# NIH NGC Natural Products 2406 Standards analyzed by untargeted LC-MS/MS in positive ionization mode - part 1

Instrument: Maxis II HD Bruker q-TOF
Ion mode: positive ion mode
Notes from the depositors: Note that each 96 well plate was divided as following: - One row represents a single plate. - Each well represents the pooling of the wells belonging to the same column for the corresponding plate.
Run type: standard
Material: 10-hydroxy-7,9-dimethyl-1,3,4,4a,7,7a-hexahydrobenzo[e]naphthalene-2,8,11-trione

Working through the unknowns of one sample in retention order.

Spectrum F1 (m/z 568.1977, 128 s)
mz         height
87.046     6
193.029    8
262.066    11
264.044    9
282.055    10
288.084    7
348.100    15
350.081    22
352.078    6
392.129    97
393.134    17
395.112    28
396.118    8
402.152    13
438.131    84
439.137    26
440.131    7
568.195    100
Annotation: Best ion formula, uncertain: C26H34NO13+. This scan alone may not settle the call. (p = 0.64).
Chance of each structure for C26H30O13 [M+NH4]+: Neoliquiritin 2''-apioside, O=C1CC(c2ccc(O)cc2)Oc2cc(OC3OC(CO)C(O)C(O)C3OC3OCC(O)(CO)C3O)ccc21 0.08; Liguiritigenin-7-O-apiosyl-4'-O-glucoside, O=C1CC(c2ccc(OC3OC(CO)C(O)C(O)C3O)cc2)Oc2cc(OC3OCC(O)(CO)C3O)ccc21 0.07; Liquiritin apioside, O=C1CC(c2ccc(OC3OC(CO)C(O)C(O)C3OC3OCC(O)(CO)C3O)cc2)Oc2cc(O)ccc21 0.06; other 0.79
Peak formulas, by exact mass: 87.046: C4H7O2+; 396.118: C14H22NO12+ (C12H12O lost); 402.152: C21H24NO7+ (C5H10O6 lost)

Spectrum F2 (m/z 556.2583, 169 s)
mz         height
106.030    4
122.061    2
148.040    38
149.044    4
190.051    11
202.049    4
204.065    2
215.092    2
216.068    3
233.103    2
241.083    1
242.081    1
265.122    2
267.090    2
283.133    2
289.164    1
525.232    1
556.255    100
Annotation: Best ion formula, uncertain: C30H38NO9+. Likely class: Steroids and steroid derivatives. (p = 0.66).
Chance of each structure for C30H37NO9 [M+H]+: CC(=O)OCC1(C)C(OC(C)=O)CCCCC2C1CC(O)C1(C)Oc3cc(-c4cccnc4)oc(=O)c3C(O)C21 0.07; CC(=O)OCC1(C)C(C)CCC2(C)C1CC(OC(=O)CO)C1(C)Oc3cc(-c4cccnc4)oc(=O)c3C(O)C21 0.06; CCC(=O)OCC1(C)C(OC(C)=O)CCC2(C)C1CC(O)C1(C)Oc3cc(-c4cccnc4)oc(=O)c3C(O)C21 (in silico) 0.06; other 0.81
Peak formulas, by exact mass: 106.030: C6H4NO+; 122.061: C7H8NO+; 148.040: C8H6NO2+; 190.051: C10H8NO3+; 202.049: C11H8NO3+; 204.065: C11H10NO3+; 215.092: C10H15O5+; 216.068: C12H10NO3+; 233.103: C10H17O6+; 265.122: C18H17O2+; 283.133: C18H19O3+; 556.255: precursor

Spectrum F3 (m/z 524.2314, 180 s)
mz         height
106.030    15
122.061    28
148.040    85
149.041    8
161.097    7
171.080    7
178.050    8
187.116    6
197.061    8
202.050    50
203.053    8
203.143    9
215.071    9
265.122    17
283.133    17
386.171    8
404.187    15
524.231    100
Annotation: Likely 7-deacetylpyripyropene A, CC(=O)OCC1(C)C(OC(C)=O)CCC2(C)C1CC(O)C1(C)Oc3cc(-c4cccnc4)oc(=O)c3C(O)C21 (C29H35NO9, [M+H-H2O]+). Likely class: Steroids and steroid derivatives. (p = 0.82).
Chance of each structure for C29H35NO9 [M+H-H2O]+: 7-deacetylpyripyropene A, CC(=O)OCC1(C)C(OC(C)=O)CCC2(C)C1CC(O)C1(C)Oc3cc(-c4cccnc4)oc(=O)c3C(O)C21 0.82; 1-deacetylpyripyropene A, CC(=O)OCC1(C)C(O)CCC2(C)C1CC(OC(C)=O)C1(C)Oc3cc(-c4cccnc4)oc(=O)c3C(O)C21 0.04; other 0.14
Peak formulas, by exact mass: 106.030: C6H4NO+; 122.061: C7H8NO+; 148.040: C8H6NO2+; 161.097: C11H13O+; 171.080: C12H11O+; 178.050: C9H8NO3+; 197.061: C13H9O2+; 202.050: C11H8NO3+; 203.143: C14H19O+; 215.071: C13H11O3+; 265.122: C18H17O2+; 283.133: C18H19O3+; 404.187: C25H26NO4+ (C4H8O4 lost); 524.231: precursor

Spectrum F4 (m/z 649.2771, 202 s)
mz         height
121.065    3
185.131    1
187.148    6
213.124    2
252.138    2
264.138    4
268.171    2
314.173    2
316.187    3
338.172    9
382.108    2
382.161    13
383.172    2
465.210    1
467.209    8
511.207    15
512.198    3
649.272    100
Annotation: Likely CC=CC=CC=CC(=O)OC1C(N2C(=O)CCC2C(=O)O)C2=C(C(=O)N(C(CCC(=O)O)C(=O)O)C2)C2(C)CCCC(C)(C)C12 (C33H42N2O10, [M+Na]+). (p = 0.70).
Chance of each structure for C33H42N2O10 [M+Na]+: CC=CC=CC=CC(=O)OC1C(N2C(=O)CCC2C(=O)O)C2=C(C(=O)N(C(CCC(=O)O)C(=O)O)C2)C2(C)CCCC(C)(C)C12 0.70; other 0.30
Peak formulas, by exact mass: 121.065: C8H9O+ (*C(=O)C=CC=CC=CC); 187.148: C14H19+; 268.171: C18H22NO+; 316.187: C17H27NNaO3+; 649.272: precursor

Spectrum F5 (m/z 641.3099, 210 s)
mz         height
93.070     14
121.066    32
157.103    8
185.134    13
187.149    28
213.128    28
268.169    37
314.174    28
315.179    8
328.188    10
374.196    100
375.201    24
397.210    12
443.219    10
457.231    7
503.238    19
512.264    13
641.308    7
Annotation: Ion C34H45N2O10+, likely [M+H]+ of C34H44N2O10; structure open. Likely class: Carboxylic acids and derivatives. (p = 0.86).
Chance of each structure for C34H44N2O10 [M+H]+: CC=CC=CC=CC(=O)OC1C(N2C(=O)CCC2C(=O)O)C2=C(C(=O)N(C(CCC(=O)OC)C(=O)O)C2)C2(C)CCCC(C)(C)C12 (in silico) 0.12; other 0.88
Peak formulas, by exact mass: 93.070: C7H9+; 121.066: C8H9O+; 157.103: C12H13+; 185.134: C14H17+; 187.149: C14H19+; 213.128: C15H17O+; 268.169: C18H22NO+; 314.174: C19H24NO3+; 374.196: C21H28NO5+; 457.231: C25H33N2O6+ (C9H12O4 lost); 512.264: C29H38NO7+ (C5H7NO3 lost); 641.308: precursor

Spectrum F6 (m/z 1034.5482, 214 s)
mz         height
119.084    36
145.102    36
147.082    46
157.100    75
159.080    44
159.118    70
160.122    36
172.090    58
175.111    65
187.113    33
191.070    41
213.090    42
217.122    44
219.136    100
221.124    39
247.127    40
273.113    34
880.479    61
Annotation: Best ion formula, uncertain: C50H84NO21+. (p = 0.59).
Chance of each structure for C50H83NO21 [M+H]+: Tomatine, CC1CCC2(NC1)OC1CC3C4CCC5CC(OC6OC(CO)C(OC7OC(CO)C(O)C(OC8OCC(O)C(O)C8O)C7OC7OC(CO)C(O)C(O)C7O)C(O)C6O)CCC5(C)C4CCC3(C)C1C2C 0.11; other 0.89
Peak formulas, by exact mass: 119.084: C9H11+; 145.102: C11H13+; 147.082: C10H11O+; 157.100: C12H13+; 159.080: C11H11O+; 159.118: C12H15+; 175.111: C12H15O+; 187.113: C13H15O+; 191.070: C11H11O3+; 213.090: C14H13O2+; 217.122: C14H17O2+; 219.136: C14H19O2+; 273.113: C16H17O4+; 880.479: C38H74NO21+ (C12H10 lost)
